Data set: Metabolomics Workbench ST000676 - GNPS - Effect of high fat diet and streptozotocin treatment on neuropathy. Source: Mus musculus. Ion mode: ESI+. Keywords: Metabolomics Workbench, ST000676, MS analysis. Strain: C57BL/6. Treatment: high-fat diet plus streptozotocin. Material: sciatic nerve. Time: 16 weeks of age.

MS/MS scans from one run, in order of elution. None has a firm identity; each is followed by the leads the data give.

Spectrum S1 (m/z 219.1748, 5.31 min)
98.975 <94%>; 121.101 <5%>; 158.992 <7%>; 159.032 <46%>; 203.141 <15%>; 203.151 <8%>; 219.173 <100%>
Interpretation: Composition C15H23O+; not identified further. A better scan would help confirm this. Much of the strong signal is not assigned to this ion.

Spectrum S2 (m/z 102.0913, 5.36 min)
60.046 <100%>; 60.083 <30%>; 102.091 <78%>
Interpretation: Tentative composition C5H12NO+.

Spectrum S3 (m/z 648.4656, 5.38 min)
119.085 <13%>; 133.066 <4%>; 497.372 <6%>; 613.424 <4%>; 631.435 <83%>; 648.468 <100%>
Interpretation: Mass differences fit NH3 to 631.435. By mass alone: 119.085 C9H11+. No confident formula. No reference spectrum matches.

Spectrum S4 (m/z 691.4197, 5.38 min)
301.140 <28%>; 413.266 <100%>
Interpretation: Tentative composition C40H60NaO8+. A better scan would help confirm this. Confidence 0.72.
Assigned peaks: m/z 301.140 C16H22NaO4+

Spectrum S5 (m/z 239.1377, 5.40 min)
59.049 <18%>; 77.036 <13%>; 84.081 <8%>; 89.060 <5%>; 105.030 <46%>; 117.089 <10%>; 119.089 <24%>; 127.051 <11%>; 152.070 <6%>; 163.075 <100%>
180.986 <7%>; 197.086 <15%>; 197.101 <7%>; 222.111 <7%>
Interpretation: By mass alone: 84.081 C5H10N+, 59.049 C3H7O+. No confident formula. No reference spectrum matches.

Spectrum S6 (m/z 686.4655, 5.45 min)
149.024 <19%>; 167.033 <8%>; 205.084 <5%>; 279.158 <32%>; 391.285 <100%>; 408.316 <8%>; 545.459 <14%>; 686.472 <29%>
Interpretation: Tentative composition C40H64NO8+. This ion alone may not settle the call. Confidence 0.66.
Assigned peaks: m/z 391.285 C24H39O4+; m/z 279.158 C16H23O4+; m/z 167.033 C8H7O4+; m/z 149.024 C8H5O3+

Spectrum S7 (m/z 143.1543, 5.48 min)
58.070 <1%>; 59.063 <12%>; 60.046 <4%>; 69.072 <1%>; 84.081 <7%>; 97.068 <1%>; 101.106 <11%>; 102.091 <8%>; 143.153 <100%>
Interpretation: Tentative composition C8H19N2+. A better scan would help confirm this.

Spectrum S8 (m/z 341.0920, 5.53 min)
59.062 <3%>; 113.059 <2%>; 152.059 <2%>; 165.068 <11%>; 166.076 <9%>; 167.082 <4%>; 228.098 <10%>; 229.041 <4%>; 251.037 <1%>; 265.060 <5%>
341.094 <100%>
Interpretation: Tentative formulas, best first: C13H17N4O5S+ (score 0.53, explains 86%). The first would be C13H16N4O5S as [M+H]+. If C13H17N4O5S+: main product ions: 265.060 C7H13N4O5S+, 228.098 C9H14N3O4+, 165.068 C5H13N2O2S+, 113.059 C6H9O2+. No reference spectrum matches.

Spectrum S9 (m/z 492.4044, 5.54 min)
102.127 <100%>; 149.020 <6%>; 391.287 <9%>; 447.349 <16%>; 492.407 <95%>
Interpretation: Tentative composition C30H54NO4+. A better scan would help confirm this. Confidence 0.79.
Assigned peaks: m/z 492.407 precursor; m/z 447.349 C28H47O4+ loss of C2H7N

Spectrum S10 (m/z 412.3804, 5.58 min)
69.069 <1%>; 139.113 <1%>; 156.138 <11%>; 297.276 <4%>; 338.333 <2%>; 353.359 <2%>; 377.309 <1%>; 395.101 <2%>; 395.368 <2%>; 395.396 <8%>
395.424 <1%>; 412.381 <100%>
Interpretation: Composition C25H50NO3+; not identified further. A better scan would help confirm this.

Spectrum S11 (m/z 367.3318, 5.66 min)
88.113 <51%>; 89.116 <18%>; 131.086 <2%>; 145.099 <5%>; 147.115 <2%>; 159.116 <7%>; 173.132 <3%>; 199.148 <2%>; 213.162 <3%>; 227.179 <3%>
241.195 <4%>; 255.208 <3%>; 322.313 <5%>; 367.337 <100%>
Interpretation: By mass alone: 88.113 C5H14N+. No confident formula. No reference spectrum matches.

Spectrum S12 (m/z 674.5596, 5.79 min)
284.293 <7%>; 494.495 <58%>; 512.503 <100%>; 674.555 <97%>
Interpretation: Tentatively the lipid HexCer 32:0;O2 (C38H75NO8, [M+H]+). Confidence 0.55.
Assigned peaks: m/z 674.555 precursor; m/z 512.503 C32H66NO3+ loss of C6H10O5; m/z 494.495 C32H64NO2+ loss of C6H12O6; m/z 284.293 C18H38NO+

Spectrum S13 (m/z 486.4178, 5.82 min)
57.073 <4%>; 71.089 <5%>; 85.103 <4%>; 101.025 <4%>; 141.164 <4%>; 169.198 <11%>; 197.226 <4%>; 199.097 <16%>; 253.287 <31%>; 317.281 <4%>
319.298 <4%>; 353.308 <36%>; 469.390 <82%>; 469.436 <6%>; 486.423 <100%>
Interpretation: Mass differences fit NH3 to 469.390. Tentative formulas, best first: C28H56NO5+ (score 0.82, explains 54%). The first would be C28H52O5 as [M+NH4]+. If C28H56NO5+: fragment formulas: 469.390 C28H53O5+, 253.287 C18H37+, 199.097 C10H15O4+, 197.226 C14H29+, 141.164 C10H21+. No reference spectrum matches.

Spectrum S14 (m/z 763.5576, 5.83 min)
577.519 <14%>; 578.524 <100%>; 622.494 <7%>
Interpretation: Ion C40H80N2O9P+, likely [M+NH4]+ of C40H76NO9P; structure open. Confidence 0.71.
Structure candidates for C40H76NO9P [M+NH4]+, most likely first: CCCCCCCCC=CCCCCCCCC(=O)OC(COC(=O)CCCCCCCCCCCCCCC)COP(=O)(O)OCC(N)C=O 0.11; none of these 0.89
Assigned peaks: m/z 622.494 C37H69NO4P+ loss of C3H11NO5; m/z 578.524 C33H73NO4P+ loss of C7H7NO5

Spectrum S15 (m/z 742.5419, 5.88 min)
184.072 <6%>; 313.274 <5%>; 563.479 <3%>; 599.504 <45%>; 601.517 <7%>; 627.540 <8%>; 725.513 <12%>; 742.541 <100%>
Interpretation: Tentative composition C41H77NO8P+. Confidence 0.89.
Assigned peaks: m/z 742.541 precursor; m/z 725.513 C41H74O8P+ loss of NH3; m/z 601.517 C39H69O4+ loss of C2H8NO4P; m/z 599.504 C39H67O4+ loss of C2H10NO4P; m/z 313.274 C19H37O3+; m/z 184.072 C5H15NO4P+

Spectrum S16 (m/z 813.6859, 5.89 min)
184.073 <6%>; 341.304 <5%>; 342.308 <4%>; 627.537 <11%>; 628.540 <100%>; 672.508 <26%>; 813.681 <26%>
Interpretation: Ion C47H94N2O6P+, likely [M+H]+ of C47H93N2O6P; structure open. Confidence 0.78.
Assigned peaks: m/z 813.681 precursor; m/z 628.540 C37H75NO4P+ loss of C10H19NO2; m/z 341.304 C21H41O3+; m/z 184.073 C5H15NO4P+

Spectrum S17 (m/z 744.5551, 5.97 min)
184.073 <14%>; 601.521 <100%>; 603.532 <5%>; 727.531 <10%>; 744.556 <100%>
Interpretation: Tentative composition C41H79NO8P+. Class: Glycerophospholipids. Confidence 0.77.
Assigned peaks: m/z 744.556 precursor; m/z 603.532 C39H71O4+ loss of C2H8NO4P; m/z 601.521 C39H69O4+ loss of C2H10NO4P; m/z 184.073 C5H15NO4P+

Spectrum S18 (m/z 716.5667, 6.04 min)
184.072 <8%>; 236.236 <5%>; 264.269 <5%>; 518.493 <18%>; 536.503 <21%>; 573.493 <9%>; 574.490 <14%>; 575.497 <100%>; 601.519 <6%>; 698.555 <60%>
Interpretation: Composition C40H78NO9+; not identified further.

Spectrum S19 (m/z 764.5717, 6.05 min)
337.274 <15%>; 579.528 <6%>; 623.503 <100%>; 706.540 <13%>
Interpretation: Tentative composition C42H79NNaO9+. This ion alone may not settle the call. Confidence 0.53.
Assigned peaks: m/z 706.540 C42H74O8+•; m/z 579.528 C35H72NaO4+ loss of C7H7NO5; m/z 337.274 C21H37O3+

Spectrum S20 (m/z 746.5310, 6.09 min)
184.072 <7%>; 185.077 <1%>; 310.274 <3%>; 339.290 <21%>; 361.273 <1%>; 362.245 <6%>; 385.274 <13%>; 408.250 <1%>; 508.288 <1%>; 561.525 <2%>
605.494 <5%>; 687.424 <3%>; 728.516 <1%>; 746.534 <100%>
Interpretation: Tentatively the lipid PS O-34:2 (C40H76NO9P, [M+H]+). Confidence 0.56.
Assigned peaks: m/z 746.534 precursor; m/z 561.525 C37H69O3+ loss of C3H8NO6P; m/z 408.250 C19H39NO6P+; m/z 385.274 C25H37O3+; m/z 361.273 C23H37O3+; m/z 339.290 C21H39O3+; m/z 310.274 C19H36NO2+; m/z 184.072 C9H12O4+•

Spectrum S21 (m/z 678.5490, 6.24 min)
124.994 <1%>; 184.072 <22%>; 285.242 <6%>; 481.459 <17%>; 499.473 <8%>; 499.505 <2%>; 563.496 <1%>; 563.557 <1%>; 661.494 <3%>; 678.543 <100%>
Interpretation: Tentative formulas, best first: C44H72NO4+ (score 0.37, explains 77%). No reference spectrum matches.

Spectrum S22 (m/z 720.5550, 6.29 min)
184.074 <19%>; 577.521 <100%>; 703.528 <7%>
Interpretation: [M+NH4]+ of C39H75O8P; a weak lead is 1-palmitoyl-2-oleoyl-glycero-3-phosphoethanol, CCCCCCCCC=CCCCCCCCC(=O)OC(COC(=O)CCCCCCCCCCCCCCC)COP(=O)(O)OCC or something close to it. Confidence 0.57.
Structure candidates for C39H75O8P [M+NH4]+, most likely first: 1-palmitoyl-2-oleoyl-glycero-3-phosphoethanol, CCCCCCCCC=CCCCCCCCC(=O)OC(COC(=O)CCCCCCCCCCCCCCC)COP(=O)(O)OCC 0.57; CCCCCCC=CCCCCCCCC(=O)OC(COC(=O)CCCCCCCCCCCCCCCCC)COP(=O)(O)OCC 0.07; CCCCCCCC=CCCCCCCCC(=O)OC(COC(=O)CCCCCCCCCCCCCCCC)COP(=O)(O)OCC 0.06; CCCCCCCCCC=CCCCCCCCC(=O)OC(COC(=O)CCCCCCCCCCCCCC)COP(=O)(O)OCC 0.04; CCCCCCCCC=CCCCCCCCCCC(=O)OC(COC(=O)CCCCCCCCCCCCC)COP(=O)(O)OCC 0.04; none of these 0.22
Assigned peaks: m/z 703.528 C39H76O8P+ loss of NH3; m/z 577.521 C37H69O4+ loss of C2H10NO4P; m/z 184.074 C5H15NO4P+

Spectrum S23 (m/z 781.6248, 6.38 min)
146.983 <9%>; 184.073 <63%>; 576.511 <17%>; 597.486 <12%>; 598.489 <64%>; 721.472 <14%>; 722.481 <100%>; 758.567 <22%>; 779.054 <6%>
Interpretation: Composition C45H86N2O6P+; not identified further.

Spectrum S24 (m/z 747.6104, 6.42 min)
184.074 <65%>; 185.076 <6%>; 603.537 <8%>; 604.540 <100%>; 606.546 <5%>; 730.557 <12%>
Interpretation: Tentative formulas, best first: C41H83N2O9+ (score 0.25, explains 82%). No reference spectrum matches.

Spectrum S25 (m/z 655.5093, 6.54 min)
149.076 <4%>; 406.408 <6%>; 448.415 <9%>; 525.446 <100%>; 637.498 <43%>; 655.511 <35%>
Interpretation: Tentative composition C37H71N2O5S+. Confidence 0.53.
Assigned peaks: m/z 655.511 precursor; m/z 637.498 C37H69N2O4S+ loss of H2O; m/z 448.415 C29H54NO2+
